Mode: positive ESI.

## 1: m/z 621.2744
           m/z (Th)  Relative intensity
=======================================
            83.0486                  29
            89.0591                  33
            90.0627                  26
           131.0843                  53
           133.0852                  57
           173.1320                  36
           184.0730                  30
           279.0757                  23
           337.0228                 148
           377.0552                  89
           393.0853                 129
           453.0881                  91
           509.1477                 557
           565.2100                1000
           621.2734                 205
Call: Precursor loses C4H8 to 565.2100. Formula candidates: C28H45O15+, score 0.53. If right, neutral C28H44O15, [M+H]+. Assuming C28H45O15+: fragment formulas: 565.2100 C24H37O15+, 509.1477 C20H29O15+, 393.0853 C11H21O15+, 377.0552 C10H17O15+, 337.0228 C7H13O15+, 133.0852 C6H13O3+, 131.0843 C10H11+. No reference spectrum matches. tR 14.3 min.

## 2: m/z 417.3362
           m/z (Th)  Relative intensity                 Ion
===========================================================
            69.0697                  49             C5H9+
            78.8797                  44
            81.0696                  58             C6H9+
            85.0282                  47           C4H5O2+
            95.0851                  71            C7H11+
            97.0645                 191            C6H9O+
           119.0851                1000            C9H11+
           120.0885                 689
           121.0918                 151
           147.1017                  45          C7H15O3+
           164.8759                  43
           177.1269                 189          C12H17O+
           184.8108                  41
           343.2942                  48
           381.3155                  77 C27H41O+ (2 H2O lost)
           399.3254                  66 C27H43O2+ (H2O lost)
           417.3405                  97
Call: Likely formula C27H44O3 ([M+H]+, ion C27H45O3+). Class: Steroids and steroid derivatives. tR 14.3 min.
Candidates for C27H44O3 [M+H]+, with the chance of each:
  Secalciferol, C=C1CCC(O)CC1=CC=C1CCCC2(C)C1CCC2C(C)CCC(O)C(C)(C)O, p=0.30
  7alpha,26-dihydroxycholest-4-en-3-one, CC(CO)CCCC(C)C1CCC2C3C(O)CC4=CC(=O)CCC4(C)C3CCC12C, p=0.19
  CC(CCCC(C)(O)CO)C1CCC2C3CCC4=CC(=O)CCC4(C)C3CCC12C, p=0.11
  5alpha,8alpha-epidioxycholest-6-en-3beta-ol, CC(C)CCCC(C)C1CCC2C1(C)CCC1C23C=CC2(CC(O)CCC12C)OO3, p=0.08
  CC12CCC(=O)C=C1CC(CCCCCCCO)C1C2CCC2(C)C1CCC2(C)O, p=0.07
  other, p=0.25

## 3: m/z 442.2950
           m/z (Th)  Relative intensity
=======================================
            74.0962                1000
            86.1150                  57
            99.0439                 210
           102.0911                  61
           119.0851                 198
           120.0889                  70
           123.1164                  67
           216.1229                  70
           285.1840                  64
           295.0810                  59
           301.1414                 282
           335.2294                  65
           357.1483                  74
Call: Formula candidates: C27H40NO4+, score 0.65. If right, neutral C27H39NO4, [M+H]+. Assuming C27H40NO4+: peaks explained: 285.1840 C19H25O2+, 216.1229 C10H18NO4+, 123.1164 C9H15+, 119.0851 C9H11+, 102.0911 C5H12NO+, 99.0439 C5H7O2+, 74.0962 C4H12N+. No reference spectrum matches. tR 14.2 min.

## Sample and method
Species: Homo sapiens
Acquired on: Orbitrap Eclipse
Preparation in this study: NIST SRM 1950 plasma lipid extract, capillary nanoLC, nanoelectrospray, Orbitrap Eclipse; data-dependent MS/MS acquired in Orbitrap or linear ion trap.
Sample: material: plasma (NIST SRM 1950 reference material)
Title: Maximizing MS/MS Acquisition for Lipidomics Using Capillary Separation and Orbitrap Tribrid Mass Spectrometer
